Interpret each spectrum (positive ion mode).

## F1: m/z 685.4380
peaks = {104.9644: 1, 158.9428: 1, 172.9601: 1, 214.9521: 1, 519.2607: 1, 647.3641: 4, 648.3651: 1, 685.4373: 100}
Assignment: Ion formula probably C42H63NaO4P+. This ion alone may not settle the call. RT 7.8 min.

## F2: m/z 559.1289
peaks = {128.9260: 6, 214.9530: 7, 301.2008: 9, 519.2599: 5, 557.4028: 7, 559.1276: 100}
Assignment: Ion formula probably C26H25ClN6NaO3S+. A better scan would help confirm this. RT 6.2 min.

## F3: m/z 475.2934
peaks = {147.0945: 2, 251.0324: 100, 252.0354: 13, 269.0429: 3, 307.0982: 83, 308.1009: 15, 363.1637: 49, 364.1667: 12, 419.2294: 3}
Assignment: Ion formula probably C26H35N8O+. This ion alone may not settle the call. Some main peaks are unassigned, so the spectrum may be mixed. RT 5.6 min.

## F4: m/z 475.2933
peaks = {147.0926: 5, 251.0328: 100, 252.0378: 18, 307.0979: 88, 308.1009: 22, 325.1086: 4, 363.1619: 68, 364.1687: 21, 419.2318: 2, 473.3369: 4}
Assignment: Ion formula probably C26H35N8O+. This ion alone may not settle the call. Some main peaks are unassigned, so the spectrum may be mixed. RT 5.6 min.

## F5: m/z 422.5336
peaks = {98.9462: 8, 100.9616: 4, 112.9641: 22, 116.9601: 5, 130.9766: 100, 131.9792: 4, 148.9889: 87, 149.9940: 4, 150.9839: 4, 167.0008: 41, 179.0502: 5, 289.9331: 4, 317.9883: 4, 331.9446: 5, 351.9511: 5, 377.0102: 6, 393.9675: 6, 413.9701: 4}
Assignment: Likely inorganic or metal-containing ion. RT 4.7 min.

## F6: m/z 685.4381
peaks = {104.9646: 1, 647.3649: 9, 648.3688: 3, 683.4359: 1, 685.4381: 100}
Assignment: Ion formula probably C42H63NaO4P+. This ion alone may not settle the call. RT 7.8 min.

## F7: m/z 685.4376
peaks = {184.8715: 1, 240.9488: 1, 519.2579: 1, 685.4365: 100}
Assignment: The ion is C42H63NaO4P+. This ion alone may not settle the call. RT 7.2 min.

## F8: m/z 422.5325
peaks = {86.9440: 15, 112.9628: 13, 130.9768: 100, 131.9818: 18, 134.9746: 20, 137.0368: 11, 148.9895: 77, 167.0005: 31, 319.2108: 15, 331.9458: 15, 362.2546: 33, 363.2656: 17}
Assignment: Likely inorganic or metal-containing ion. RT 5.4 min.

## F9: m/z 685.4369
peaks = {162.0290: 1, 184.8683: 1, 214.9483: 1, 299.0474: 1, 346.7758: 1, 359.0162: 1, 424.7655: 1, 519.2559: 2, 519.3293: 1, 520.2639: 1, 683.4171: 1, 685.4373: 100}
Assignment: The ion is C42H63NaO4P+. This ion alone may not settle the call. RT 6.9 min.

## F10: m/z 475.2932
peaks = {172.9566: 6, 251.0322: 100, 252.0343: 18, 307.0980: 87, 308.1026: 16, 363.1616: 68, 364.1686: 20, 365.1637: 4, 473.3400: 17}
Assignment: Ion formula probably C26H35N8O+. This ion alone may not settle the call. Some main peaks are unassigned, so the spectrum may be mixed. RT 5.6 min.

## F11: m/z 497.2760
peaks = {441.2115: (33, "C22H26N8NaO+ loss of C4H8"), 442.2145: 11, 459.2221: 4, 495.2479: 4, 497.2744: (100, "C26H34N8NaO+ (precursor)")}
Assignment: Ion formula probably C26H34N8NaO+. A better scan would help confirm this. RT 5.6 min.

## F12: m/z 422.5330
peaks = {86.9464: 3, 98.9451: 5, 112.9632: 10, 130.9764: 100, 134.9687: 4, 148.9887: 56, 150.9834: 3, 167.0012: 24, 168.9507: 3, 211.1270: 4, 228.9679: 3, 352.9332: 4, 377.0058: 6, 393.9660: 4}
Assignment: Likely inorganic or metal-containing ion. RT 4.5 min.

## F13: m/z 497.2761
peaks = {106.0081: 2, 214.9494: 1, 235.0332: 1, 385.1458: 3, 441.2125: (33, "C22H26N8NaO+ loss of C4H8"), 442.2146: 10, 497.2759: (100, "C26H34N8NaO+ (precursor)")}
Assignment: Ion formula probably C26H34N8NaO+. A better scan would help confirm this. RT 5.7 min.

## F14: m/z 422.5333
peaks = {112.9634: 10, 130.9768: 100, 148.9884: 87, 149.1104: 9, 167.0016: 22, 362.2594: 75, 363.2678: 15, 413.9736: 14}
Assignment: Likely inorganic or metal-containing ion. A better scan would help confirm this. RT 5.2 min.

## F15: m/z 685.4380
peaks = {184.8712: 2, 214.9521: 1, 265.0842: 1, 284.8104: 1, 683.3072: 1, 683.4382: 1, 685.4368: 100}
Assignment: Ion formula probably C42H63NaO4P+. This ion alone may not settle the call. RT 6.8 min.

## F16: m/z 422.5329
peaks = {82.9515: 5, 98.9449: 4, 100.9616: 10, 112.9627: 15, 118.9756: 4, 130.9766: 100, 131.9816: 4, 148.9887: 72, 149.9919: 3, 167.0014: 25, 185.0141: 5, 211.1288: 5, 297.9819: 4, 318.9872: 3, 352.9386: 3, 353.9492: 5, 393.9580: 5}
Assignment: Likely inorganic or metal-containing ion. RT 4.7 min.

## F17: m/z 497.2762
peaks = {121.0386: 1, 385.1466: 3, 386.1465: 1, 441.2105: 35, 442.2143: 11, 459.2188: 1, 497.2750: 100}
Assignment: Ion formula probably C26H34N8NaO+. A better scan would help confirm this. RT 5.7 min.

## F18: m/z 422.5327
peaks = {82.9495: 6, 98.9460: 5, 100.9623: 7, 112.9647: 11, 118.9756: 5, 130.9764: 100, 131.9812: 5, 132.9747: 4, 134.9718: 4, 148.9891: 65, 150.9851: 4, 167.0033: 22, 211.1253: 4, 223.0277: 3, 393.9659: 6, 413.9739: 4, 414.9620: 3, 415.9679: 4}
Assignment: Likely inorganic or metal-containing ion. RT 4.7 min.

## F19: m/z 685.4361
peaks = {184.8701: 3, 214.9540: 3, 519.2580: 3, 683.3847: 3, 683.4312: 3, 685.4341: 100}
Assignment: Ion formula probably C42H63NaO4P+. A better scan would help confirm this. RT 6.6 min.

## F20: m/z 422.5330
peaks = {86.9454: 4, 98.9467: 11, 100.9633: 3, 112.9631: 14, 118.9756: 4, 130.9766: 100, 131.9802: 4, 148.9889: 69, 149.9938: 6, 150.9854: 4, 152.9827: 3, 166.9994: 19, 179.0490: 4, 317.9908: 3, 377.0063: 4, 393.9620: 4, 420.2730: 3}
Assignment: Likely inorganic or metal-containing ion. RT 4.6 min.

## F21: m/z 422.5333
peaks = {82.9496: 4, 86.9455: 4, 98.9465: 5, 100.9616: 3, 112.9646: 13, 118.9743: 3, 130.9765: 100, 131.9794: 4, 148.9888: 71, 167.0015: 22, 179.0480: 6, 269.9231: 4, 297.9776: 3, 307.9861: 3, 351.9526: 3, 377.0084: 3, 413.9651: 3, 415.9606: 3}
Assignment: Likely inorganic or metal-containing ion. RT 4.6 min.

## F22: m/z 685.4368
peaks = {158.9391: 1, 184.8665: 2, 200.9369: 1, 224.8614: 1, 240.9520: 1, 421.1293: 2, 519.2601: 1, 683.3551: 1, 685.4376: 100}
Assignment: The ion is C42H63NaO4P+. This ion alone may not settle the call. RT 6.8 min.

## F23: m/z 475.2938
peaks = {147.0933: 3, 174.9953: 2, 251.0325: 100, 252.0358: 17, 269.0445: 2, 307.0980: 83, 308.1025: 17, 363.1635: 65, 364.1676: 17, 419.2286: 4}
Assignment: Ion formula probably C26H35N8O+. This ion alone may not settle the call. Some main peaks are unassigned, so the spectrum may be mixed. RT 5.7 min.

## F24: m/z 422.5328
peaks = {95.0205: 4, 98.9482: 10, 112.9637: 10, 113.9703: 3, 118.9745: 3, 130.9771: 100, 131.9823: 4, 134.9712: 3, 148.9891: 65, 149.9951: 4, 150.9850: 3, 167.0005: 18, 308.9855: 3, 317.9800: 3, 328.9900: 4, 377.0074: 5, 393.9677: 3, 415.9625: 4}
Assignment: Likely inorganic or metal-containing ion. RT 4.6 min.

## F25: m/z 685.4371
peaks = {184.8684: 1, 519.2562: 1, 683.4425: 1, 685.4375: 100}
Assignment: The ion is C42H63NaO4P+. This ion alone may not settle the call. RT 7.2 min.

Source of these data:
Study organism: Skin microbe isolates
Mass spectrometer: impact HD
Medium: TSB
Material: culture extract of skin isolate
Setting: human skin isolate
Extract: SPE HLB, 100% MeOH elution
Title: Human Skin Microbiome Isolates
Tags: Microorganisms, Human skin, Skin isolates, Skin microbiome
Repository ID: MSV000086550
